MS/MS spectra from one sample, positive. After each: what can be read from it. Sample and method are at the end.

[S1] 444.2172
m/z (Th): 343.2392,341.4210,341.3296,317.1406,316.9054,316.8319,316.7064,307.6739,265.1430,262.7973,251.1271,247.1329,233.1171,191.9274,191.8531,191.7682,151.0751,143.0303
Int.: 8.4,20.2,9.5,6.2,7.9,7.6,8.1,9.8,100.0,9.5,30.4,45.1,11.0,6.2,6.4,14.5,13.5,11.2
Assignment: Formula candidates: C28H30NO4+, score 0.43. Retention 6.6 min.

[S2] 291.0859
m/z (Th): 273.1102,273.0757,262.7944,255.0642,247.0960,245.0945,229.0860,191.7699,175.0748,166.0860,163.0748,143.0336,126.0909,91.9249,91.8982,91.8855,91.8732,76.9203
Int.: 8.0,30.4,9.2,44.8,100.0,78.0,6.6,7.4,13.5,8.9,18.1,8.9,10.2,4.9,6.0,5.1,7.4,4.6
annotation: -,C15H13O5+ loss of H2O,-,C15H11O4+ loss of 2 H2O,C14H15O4+ loss of CO2,-,C14H13O3+ loss of CH2O3,-,C11H11O2+ loss of C4H4O4,-,C10H11O2+ loss of C5H4O4,C6H7O4+ loss of C9H8O2,-,-,-,-,-,-
Assignment: Likely formula C15H14O6 ([M+H]+, ion C15H15O6+). Retention 5.6 min.

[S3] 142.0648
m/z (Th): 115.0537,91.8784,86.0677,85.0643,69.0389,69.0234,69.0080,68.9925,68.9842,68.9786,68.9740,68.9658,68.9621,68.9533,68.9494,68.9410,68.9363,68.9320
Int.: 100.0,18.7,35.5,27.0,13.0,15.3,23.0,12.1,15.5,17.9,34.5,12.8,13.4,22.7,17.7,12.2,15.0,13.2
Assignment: Ion formula probably C10H8N+. Much of the strong signal is not assigned to this ion. Retention 6.4 min.

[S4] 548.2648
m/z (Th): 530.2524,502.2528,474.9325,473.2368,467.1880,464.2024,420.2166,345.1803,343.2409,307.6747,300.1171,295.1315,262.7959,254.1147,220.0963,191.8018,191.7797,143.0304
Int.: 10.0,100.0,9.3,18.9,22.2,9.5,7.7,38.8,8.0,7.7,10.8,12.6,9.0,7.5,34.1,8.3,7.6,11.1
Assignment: Ion formula probably C33H34N5O3+. Retention 6.2 min.

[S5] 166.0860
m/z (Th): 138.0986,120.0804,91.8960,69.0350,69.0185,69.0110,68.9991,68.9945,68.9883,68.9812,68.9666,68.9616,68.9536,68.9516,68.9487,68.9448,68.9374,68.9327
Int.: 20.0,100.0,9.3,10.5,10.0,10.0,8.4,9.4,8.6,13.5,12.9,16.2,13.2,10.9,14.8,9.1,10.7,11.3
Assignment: Likely formula C9H11NO2 ([M+H]+, ion C9H12NO2+). Much of the strong signal is not assigned to this ion. Retention 5.9 min.

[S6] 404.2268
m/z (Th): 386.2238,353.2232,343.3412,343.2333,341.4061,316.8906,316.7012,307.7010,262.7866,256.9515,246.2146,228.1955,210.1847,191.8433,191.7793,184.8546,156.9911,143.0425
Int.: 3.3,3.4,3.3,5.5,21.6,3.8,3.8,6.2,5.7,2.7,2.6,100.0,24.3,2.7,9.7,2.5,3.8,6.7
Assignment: Losses from the precursor: C6H8O6 to 228.1955. Formula candidates: C19H34NO8+, score 0.14. Retention 6.5 min.

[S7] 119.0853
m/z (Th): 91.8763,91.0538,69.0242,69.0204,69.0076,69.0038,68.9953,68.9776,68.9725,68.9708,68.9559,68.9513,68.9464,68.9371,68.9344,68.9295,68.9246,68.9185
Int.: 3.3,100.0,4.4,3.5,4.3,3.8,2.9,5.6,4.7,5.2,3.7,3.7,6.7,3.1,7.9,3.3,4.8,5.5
annotation: -,C7H7+ loss of C2H4,-,-,-,-,-,-,-,-,-,-,-,-,-,-,-,-
Assignment: Ion formula probably C9H11+. Retention 5.6 min.

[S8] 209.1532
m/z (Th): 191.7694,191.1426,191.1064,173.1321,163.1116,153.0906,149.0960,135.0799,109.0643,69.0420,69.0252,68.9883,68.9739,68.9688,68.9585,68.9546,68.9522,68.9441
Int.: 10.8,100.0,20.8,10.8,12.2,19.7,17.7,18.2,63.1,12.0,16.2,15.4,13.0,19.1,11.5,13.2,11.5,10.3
annotation: -,C13H19O+ loss of H2O,-,C13H17+ loss of 2 H2O,C11H15O+ loss of C2H6O,C9H13O2+ loss of C4H8,C10H13O+ loss of C3H8O,C9H11O+ loss of C4H10O,C7H9O+ loss of C6H12O,-,-,-,-,-,-,-,-,-
Assignment: Likely formula C13H20O2 ([M+H]+, ion C13H21O2+). Retention 6.4 min.
Ranked candidates for C13H20O2 [M+H]+: CC1CC=C2C(C)(C)CC(=O)CC2(C)O1 0.14 | something else 0.86

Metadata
Organism or sample type: Homo sapiens
Instrument: LTQ Orbitrap
Treatment: bilberry (Vaccinium myrtillus) supplement
Method: positive ionization, DDA, LTQ Orbitrap
Time: 120 min
Material: urine
Project: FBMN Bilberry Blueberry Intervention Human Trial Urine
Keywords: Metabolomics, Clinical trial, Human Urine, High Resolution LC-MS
